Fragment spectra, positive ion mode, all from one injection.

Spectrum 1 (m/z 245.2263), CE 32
ms2 = [(81.070,80,"C6H9+"),(95.085,93,"C7H11+"),(105.033,85),(105.070,66,"C8H9+"),(119.085,139,"C9H11+"),(121.101,121,"C9H13+"),(133.101,221,"C10H13+"),(135.117,74,"C10H15+"),(147.117,179,"C11H15+ (C7H14 lost)"),(151.921,93),(161.133,180,"C12H17+ (C6H12 lost)"),(163.148,99,"C12H19+ (C6H10 lost)"),(175.148,109,"C13H19+ (C5H10 lost)"),(184.951,100),(189.164,87,"C14H21+ (C4H8 lost)"),(198.970,187),(201.024,110),(218.869,157),(220.883,126),(226.965,67),(231.039,131),(245.226,1000,"C18H29+ precursor")]
Interpretation: Tentative composition C18H29+. Possibly formed in the source. (p = 0.80) The spectrum may be mixed. Retention 1018 s.

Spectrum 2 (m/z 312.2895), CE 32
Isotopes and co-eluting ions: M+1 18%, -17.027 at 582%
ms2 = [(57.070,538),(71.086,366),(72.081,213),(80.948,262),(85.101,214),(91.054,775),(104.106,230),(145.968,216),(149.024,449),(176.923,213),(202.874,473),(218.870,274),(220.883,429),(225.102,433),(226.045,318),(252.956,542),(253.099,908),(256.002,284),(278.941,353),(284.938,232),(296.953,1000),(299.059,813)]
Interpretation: Composition C19H38NO2+; not identified further. Another ion of the same compound would help confirm this. Retention 1018 s.

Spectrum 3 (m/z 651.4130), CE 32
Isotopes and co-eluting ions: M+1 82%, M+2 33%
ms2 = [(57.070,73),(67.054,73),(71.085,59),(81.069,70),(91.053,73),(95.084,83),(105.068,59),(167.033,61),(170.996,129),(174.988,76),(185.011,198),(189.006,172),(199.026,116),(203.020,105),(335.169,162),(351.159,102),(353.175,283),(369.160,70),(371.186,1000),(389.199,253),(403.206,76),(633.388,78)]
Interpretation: Low-mass fragments fit 67.054 C5H7+, 57.070 C4H9+. Retention 1018 s.

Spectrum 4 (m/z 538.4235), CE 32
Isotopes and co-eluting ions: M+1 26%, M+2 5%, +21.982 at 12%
ms2 = [(60.081,38),(86.096,109,"C5H12N+"),(104.107,1000,"C5H14NO+"),(125.000,88,"C2H6O4P+"),(184.074,178,"C5H15NO4P+"),(538.425,289,"C28H61NO6P+ precursor")]
Interpretation: C28H61NO6P+; most likely C28H60NO6P as [M+H]+. No structure assigned. Likely class: Glycerophospholipids. (p = 0.88). Retention 1019 s.

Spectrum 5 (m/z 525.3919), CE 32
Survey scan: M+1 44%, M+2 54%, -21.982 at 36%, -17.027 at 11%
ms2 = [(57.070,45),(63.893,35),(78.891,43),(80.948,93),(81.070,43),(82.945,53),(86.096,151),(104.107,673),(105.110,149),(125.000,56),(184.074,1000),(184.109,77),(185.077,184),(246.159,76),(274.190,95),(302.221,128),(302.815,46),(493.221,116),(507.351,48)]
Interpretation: Low-mass fragments fit 104.107 C5H14NO+, 86.096 C5H12N+. Possible markers: 104.107 (choline). Retention 1019 s.

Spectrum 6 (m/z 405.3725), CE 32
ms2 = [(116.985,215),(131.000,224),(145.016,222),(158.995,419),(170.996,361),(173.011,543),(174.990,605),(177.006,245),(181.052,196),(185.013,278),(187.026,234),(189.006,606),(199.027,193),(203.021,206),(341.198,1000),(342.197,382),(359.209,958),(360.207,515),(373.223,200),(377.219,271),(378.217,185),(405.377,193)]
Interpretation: Tentative composition C27H49O2+. This scan alone may not settle the call. Some main peaks are unassigned, so the spectrum may be mixed. The spectrum may be mixed. Retention 1020 s.

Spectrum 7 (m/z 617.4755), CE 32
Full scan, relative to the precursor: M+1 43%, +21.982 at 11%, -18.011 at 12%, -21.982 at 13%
ms2 = [(319.221,10),(335.218,12),(337.235,146,"C18H34NaO4+"),(339.250,45,"C18H36NaO4+"),(617.475,1000,"C36H66NaO6+ precursor")]
Interpretation: Tentative composition C36H66NaO6+. (p = 0.68). Retention 1021 s.

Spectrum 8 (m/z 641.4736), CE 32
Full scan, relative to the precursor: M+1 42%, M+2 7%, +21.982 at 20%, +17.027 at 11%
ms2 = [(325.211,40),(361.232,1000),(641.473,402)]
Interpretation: Unknown. Retention 1021 s.

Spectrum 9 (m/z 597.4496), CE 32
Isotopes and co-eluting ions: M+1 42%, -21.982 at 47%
ms2 = [(81.071,5,"C6H9+"),(97.101,5,"C7H13+"),(109.101,5,"C8H13+"),(149.095,8,"C8H14NaO+"),(151.073,6,"C7H12NaO2+"),(175.111,15),(195.100,34,"C9H16NaO3+"),(247.130,32),(259.204,6,"C16H28NaO+"),(261.147,8,"C14H22NaO3+"),(301.216,8,"C20H29O2+"),(316.200,16,"C18H29NaO3+•"),(318.217,28),(319.226,17,"C18H32NaO3+"),(579.437,23),(597.450,1000,"C36H62NaO5+ precursor")]
Interpretation: Tentative composition C36H62NaO5+. Another ion of the same compound would help confirm this. (p = 0.82). Retention 1021 s.

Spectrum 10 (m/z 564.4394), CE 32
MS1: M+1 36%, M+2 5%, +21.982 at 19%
ms2 = [(60.081,44,"C3H10N+"),(86.096,123,"C5H12N+"),(104.107,1000,"C5H14NO+"),(125.000,87,"C2H6O4P+"),(184.073,177,"C5H15NO4P+"),(564.439,217,"C30H63NO6P+ precursor")]
Interpretation: C30H63NO6P+; most likely C30H62NO6P as [M+H]+. No structure assigned. (p = 0.94). Retention 1021 s.

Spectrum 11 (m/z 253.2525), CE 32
ms2 = [(57.070,731,"C4H9+"),(67.055,204,"C5H7+"),(69.070,223,"C5H9+"),(71.086,737,"C5H11+"),(74.937,276),(81.070,596,"C6H9+"),(83.086,268,"C6H11+"),(85.102,249,"C6H13+"),(87.081,480,"C5H11O+"),(95.086,693,"C7H11+"),(97.101,246,"C7H13+"),(98.984,432),(109.101,414,"C8H13+"),(123.117,350,"C9H15+"),(141.054,358),(141.128,474,"C9H17O+"),(155.144,558,"C10H19O+ (C7H14 lost)"),(197.117,1000),(210.883,242),(225.102,436),(235.243,203,"C17H31+ (H2O lost)"),(253.251,754,"C17H33O+ precursor")]
Interpretation: Composition C17H33O+; not identified further. (p = 0.99) The spectrum may be mixed. Retention 1022 s.

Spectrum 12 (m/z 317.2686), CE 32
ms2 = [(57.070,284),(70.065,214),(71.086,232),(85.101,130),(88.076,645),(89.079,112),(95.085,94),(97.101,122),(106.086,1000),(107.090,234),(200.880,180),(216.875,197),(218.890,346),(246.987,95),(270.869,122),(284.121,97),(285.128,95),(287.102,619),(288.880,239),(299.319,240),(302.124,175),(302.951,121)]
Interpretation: Low-mass fragments fit 106.086 C4H12NO2+, 97.101 C7H13+, 95.085 C7H11+, 88.076 C4H10NO+, 85.101 C6H13+, 71.086 C5H11+, 70.065 C4H8N+, 57.070 C4H9+. Possible markers: 70.065 (proline immonium). The spectrum may be mixed. Retention 1022 s.

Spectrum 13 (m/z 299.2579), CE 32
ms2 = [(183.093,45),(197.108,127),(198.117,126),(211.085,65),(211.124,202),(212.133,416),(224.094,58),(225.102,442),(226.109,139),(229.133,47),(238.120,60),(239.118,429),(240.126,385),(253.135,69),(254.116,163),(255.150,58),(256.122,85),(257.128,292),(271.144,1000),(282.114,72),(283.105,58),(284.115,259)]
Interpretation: Tentative composition C18H35O3+. This scan alone may not settle the call. The spectrum may be mixed. Retention 1022 s.

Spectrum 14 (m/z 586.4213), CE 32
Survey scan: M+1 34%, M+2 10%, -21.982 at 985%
ms2 = [(86.097,25),(104.107,124,"C5H14NO+"),(240.124,28),(271.147,55),(272.149,53),(286.129,25),(287.136,35),(288.138,24),(298.127,20),(299.139,908,"C13H25NaO4P+"),(300.142,1000),(301.145,79),(527.349,119,"C27H53NaO6P+ (C3H9N lost)"),(586.428,45,"C30H62NNaO6P+ precursor")]
Interpretation: Composition C30H62NNaO6P+; not identified further. Another ion of the same compound would help confirm this. (p = 0.98). Retention 1023 s.

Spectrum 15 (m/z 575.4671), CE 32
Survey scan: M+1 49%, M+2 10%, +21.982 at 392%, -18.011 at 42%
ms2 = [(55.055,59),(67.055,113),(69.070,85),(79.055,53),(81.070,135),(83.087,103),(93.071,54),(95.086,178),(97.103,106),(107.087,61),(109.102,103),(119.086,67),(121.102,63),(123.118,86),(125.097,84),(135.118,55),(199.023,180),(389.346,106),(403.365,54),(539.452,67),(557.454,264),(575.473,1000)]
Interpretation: Low-mass fragments fit 119.086 C9H11+, 95.086 C7H11+, 81.070 C6H9+, 79.055 C6H7+, 69.070 C5H9+, 67.055 C5H7+, 55.055 C4H7+. Retention 1023 s.

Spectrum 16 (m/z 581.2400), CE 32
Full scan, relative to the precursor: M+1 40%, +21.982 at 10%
ms2 = [(225.102,254,"C14H13N2O+"),(237.102,62,"C15H13N2O+"),(241.096,74),(251.118,142,"C16H15N2O+"),(253.096,875,"C15H13N2O2+"),(258.112,47,"C15H16NO3+"),(283.107,124,"C16H15N2O3+"),(295.108,1000,"C17H15N2O3+"),(297.123,729,"C17H17N2O3+"),(299.141,51),(328.144,70,"C21H18N3O+"),(402.181,119,"C24H24N3O3+"),(446.173,57),(447.183,94),(448.188,50,"C25H26N3O5+"),(449.200,70),(461.198,50),(463.212,419),(522.226,175,"C31H30N4O4+•"),(537.250,367,"C32H33N4O4+ (CO2 lost)"),(563.229,62,"C33H31N4O5+ (H2O lost)"),(581.240,705,"C33H33N4O6+ precursor")]
Interpretation: C33H33N4O6+; most likely C33H32N4O6 as [M+H]+. No structure assigned. Likely class: Tetrapyrroles and derivatives. (p = 0.86). Retention 1024 s.

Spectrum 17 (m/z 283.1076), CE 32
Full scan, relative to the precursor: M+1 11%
ms2 = [(69.070,23),(83.086,21),(198.079,54),(210.091,24),(212.095,85),(213.102,143,"C13H13N2O+ (C3H2O2 lost)"),(225.063,30),(226.074,234,"C13H10N2O2+•"),(227.121,65),(229.097,83,"C13H13N2O2+ (C3H2O lost)"),(237.102,21),(240.089,124,"C14H12N2O2+•"),(241.097,1000,"C14H13N2O2+ (C2H2O lost)"),(255.113,200,"C15H15N2O2+ (CO lost)"),(283.107,733,"C16H15N2O3+ precursor")]
Interpretation: Composition C16H15N2O3+; not identified further. This scan alone may not settle the call. (p = 0.95). Retention 1024 s.

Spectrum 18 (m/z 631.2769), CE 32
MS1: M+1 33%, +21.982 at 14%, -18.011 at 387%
ms2 = [(152.071,166,"C8H10NO2+"),(194.081,210,"C10H12NO3+"),(253.096,228),(287.141,302,"C19H17N3+•"),(295.108,506,"C17H15N2O3+"),(297.124,665,"C17H17N2O3+"),(299.139,632,"C17H19N2O3+"),(301.156,233,"C17H21N2O3+"),(331.103,138,"C15H15N4O5+"),(332.108,254,"C24H14NO+"),(333.108,145,"C16H17N2O6+"),(344.179,428),(462.203,1000,"C26H28N3O5+"),(463.215,200),(476.185,170,"C31H26NO4+"),(478.200,219),(480.212,125,"C26H30N3O6+"),(493.222,120),(494.213,861),(537.247,147),(581.242,570,"C33H33N4O6+ (CH6O2 lost)"),(599.250,536,"C33H35N4O7+ (CH4O lost)")]
Interpretation: Tentative composition C34H39N4O8+. Another ion of the same compound would help confirm this. (p = 0.79). Retention 1024 s.

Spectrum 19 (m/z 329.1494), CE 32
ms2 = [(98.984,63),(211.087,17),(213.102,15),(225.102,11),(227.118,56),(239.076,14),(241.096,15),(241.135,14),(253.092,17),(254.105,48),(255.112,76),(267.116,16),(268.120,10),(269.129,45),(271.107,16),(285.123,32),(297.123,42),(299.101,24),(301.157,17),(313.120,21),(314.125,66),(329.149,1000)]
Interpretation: Likely metal adduct ion. (p = 0.52) The spectrum may be mixed. Retention 1024 s.

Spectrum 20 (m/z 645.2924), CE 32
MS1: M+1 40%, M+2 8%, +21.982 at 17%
ms2 = [(152.070,71,"C8H10NO2+"),(194.082,65),(210.114,170),(225.103,99,"C14H13N2O+"),(253.096,395,"C12H15NO5+•"),(283.109,67,"C16H15N2O3+"),(285.126,76),(295.108,892,"C17H15N2O3+"),(297.123,595,"C17H17N2O3+"),(299.141,79),(301.155,227,"C17H21N2O3+"),(315.135,112,"C17H19N2O4+"),(344.176,345,"C22H22N3O+"),(402.182,80,"C24H24N3O3+"),(462.202,699,"C26H28N3O5+"),(463.211,260),(492.213,68,"C27H30N3O6+"),(494.229,712,"C27H32N3O6+"),(522.218,104),(537.251,199),(581.240,1000,"C33H33N4O6+ (C2H8O2 lost)"),(613.265,166,"C34H37N4O7+ (CH4O lost)")]
Interpretation: C35H41N4O8+; most likely C35H40N4O8 as [M+H]+. No structure assigned. (p = 0.73). Retention 1025 s.
Candidates for C35H40N4O8 [M+H]+, with the chance of each: C=CC1=C(C)C(=C(OC)c2[nH]c(C(OC)c3[nH]c(C=C4NC(=O)C(C)=C4C=C)c(C)c3CCC(=O)O)c(CCC(=O)O)c2C)NC1=O: 18%; not listed: 82%

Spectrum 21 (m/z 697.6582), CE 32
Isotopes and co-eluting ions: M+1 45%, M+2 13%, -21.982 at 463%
ms2 = [(262.102,35),(360.323,1000,"C22H43NNaO+")]
Interpretation: Tentative composition C44H86N2NaO2+. (p = 0.58). Retention 1025 s.

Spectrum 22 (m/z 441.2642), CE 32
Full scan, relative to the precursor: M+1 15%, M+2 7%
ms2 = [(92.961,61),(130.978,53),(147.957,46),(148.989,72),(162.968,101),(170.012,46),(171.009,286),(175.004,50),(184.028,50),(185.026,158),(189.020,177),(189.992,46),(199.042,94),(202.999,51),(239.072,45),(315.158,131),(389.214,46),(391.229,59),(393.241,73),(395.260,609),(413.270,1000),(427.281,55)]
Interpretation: Losses from the precursor: CO to 413.270. Retention 1025 s.

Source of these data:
Organism or sample type: Homo sapiens
Instrument: Thermo Q Exactive HF-X Orbitrap
Study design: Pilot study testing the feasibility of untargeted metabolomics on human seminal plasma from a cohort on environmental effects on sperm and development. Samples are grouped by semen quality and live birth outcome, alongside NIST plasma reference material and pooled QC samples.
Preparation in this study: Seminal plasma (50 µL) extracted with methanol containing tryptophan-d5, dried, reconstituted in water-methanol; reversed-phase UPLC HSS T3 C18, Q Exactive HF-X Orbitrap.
Material: NIST SRM 1950 blood plasma
Run type: standard
Sample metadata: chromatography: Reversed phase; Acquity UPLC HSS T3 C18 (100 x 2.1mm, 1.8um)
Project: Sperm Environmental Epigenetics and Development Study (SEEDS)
